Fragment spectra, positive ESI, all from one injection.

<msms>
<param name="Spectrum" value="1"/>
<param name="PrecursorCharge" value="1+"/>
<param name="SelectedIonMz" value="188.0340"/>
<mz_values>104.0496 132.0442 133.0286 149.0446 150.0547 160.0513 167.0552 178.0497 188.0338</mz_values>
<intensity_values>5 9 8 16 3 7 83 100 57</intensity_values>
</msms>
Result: Low-mass fragments fit 132.0442 C8H6NO+. Elutes at 315 s.

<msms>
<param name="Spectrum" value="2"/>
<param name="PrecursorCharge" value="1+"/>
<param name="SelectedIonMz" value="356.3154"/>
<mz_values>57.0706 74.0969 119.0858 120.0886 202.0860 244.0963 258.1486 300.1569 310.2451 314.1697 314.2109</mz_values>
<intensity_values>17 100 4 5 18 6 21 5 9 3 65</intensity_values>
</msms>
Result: Best ion formula, uncertain: C21H42NO3+. Elutes at 335 s.
Assigned peaks: 119.0858 C9H11+; 74.0969 C4H12N+; 57.0706 C4H9+

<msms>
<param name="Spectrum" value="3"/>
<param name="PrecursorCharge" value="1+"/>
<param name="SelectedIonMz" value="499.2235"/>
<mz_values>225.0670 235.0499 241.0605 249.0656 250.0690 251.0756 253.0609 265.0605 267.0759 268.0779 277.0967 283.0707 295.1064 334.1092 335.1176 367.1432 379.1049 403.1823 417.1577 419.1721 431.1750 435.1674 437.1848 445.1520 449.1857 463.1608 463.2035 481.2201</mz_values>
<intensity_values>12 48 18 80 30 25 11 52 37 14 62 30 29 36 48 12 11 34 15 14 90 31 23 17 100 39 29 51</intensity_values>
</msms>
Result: Losses from the precursor: 2 H2O to 463.2035. Elutes at 321 s.

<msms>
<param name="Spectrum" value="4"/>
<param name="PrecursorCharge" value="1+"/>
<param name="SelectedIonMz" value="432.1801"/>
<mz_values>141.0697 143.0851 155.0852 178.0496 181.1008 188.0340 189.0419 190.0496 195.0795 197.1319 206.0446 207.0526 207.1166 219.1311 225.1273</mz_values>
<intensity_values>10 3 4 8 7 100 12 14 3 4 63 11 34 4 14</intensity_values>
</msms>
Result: Best ion formula, uncertain: C26H26NO5+. This ion alone may not settle the call. Elutes at 315 s.
Assigned peaks: 225.1273 C16H17O+; 207.1166 C16H15+; 207.0526 C10H9NO4+•; 206.0446 C10H8NO4+; 197.1319 C15H17+; 190.0496 C10H8NO3+; 189.0419 C10H7NO3+•; 188.0340 C10H6NO3+; 181.1008 C14H13+; 178.0496 C9H8NO3+; 155.0852 C12H11+; 141.0697 C11H9+

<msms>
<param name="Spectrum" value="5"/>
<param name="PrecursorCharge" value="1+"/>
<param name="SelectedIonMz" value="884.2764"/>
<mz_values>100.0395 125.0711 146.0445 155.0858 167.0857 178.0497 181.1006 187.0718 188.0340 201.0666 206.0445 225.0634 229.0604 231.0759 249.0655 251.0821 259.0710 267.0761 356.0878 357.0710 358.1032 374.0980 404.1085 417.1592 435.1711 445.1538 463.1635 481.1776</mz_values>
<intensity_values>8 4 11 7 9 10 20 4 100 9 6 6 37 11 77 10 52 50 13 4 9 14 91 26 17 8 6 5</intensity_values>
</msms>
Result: Low-mass fragments fit 155.0858 C12H11+, 100.0395 C4H6NO2+. Elutes at 320 s.

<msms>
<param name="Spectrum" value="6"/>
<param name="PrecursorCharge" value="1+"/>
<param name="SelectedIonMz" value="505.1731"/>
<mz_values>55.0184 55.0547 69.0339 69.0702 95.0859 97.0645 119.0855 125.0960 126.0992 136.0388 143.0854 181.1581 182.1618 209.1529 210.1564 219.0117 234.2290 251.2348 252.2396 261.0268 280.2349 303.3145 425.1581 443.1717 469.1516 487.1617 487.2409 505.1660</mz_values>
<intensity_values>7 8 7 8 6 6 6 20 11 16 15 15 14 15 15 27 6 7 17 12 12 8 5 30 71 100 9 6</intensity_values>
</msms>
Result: Low-mass fragments fit 143.0854 C11H11+, 125.0960 C8H13O+, 119.0855 C9H11+, 97.0645 C6H9O+, 95.0859 C7H11+, 69.0702 C5H9+, 69.0339 C4H5O+, 55.0547 C4H7+. Elutes at 334 s.

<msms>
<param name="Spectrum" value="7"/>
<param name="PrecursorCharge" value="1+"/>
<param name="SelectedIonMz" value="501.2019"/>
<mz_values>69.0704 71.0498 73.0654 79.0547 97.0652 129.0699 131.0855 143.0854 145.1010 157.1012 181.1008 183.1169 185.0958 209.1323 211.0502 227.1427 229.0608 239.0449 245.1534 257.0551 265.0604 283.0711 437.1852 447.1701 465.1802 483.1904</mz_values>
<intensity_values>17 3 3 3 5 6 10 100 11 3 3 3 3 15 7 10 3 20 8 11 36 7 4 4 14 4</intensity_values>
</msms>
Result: Best ion formula, uncertain: C29H29N2O6+. Elutes at 333 s.
Assigned peaks: 465.1802 C29H25N2O4+; 437.1852 C28H25N2O3+; 283.0711 C15H11N2O4+; 265.0604 C15H9N2O3+; 257.0551 C13H9N2O4+; 245.1534 C16H21O2+; 239.0449 C13H7N2O3+; 227.1427 C16H19O+; 211.0502 C12H7N2O2+; 209.1323 C16H17+; 145.1010 C11H13+; 143.0854 C11H11+; 131.0855 C10H11+; 129.0699 C10H9+; 97.0652 C6H9O+; 69.0704 C5H9+

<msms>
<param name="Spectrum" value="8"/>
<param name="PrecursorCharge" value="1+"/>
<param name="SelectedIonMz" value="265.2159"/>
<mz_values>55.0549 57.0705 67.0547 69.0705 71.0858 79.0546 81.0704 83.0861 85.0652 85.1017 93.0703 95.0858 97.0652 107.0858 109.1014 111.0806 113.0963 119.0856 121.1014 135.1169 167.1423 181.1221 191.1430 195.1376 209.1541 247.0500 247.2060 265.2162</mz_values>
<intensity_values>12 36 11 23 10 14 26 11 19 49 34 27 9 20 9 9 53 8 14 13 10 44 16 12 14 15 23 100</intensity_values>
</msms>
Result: Ion formula C17H29O2+; adduct and structure open. Likely class: Phenols. A better scan would help confirm this. Elutes at 331 s.
Assigned peaks: 265.2162 C17H29O2+ (precursor); 247.2060 C17H27O+; 209.1541 C13H21O2+; 195.1376 C12H19O2+; 191.1430 C13H19O+; 181.1221 C11H17O2+; 167.1423 C11H19O+; 135.1169 C10H15+; 121.1014 C9H13+; 119.0856 C9H11+; 113.0963 C7H13O+; 111.0806 C7H11O+; 109.1014 C8H13+; 107.0858 C8H11+; 97.0652 C6H9O+; 95.0858 C7H11+; 93.0703 C7H9+; 85.1017 C6H13+; 85.0652 C5H9O+; 83.0861 C6H11+; 81.0704 C6H9+; 79.0546 C6H7+; 71.0858 C5H11+; 69.0705 C5H9+; 67.0547 C5H7+; 57.0705 C4H9+; 55.0549 C4H7+

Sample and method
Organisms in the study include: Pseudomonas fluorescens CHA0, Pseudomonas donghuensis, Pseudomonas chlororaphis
Mass spectrometer: Q Exactive HF
Preparation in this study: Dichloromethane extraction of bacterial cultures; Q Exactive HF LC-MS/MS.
Extract: dichloromethane
Project: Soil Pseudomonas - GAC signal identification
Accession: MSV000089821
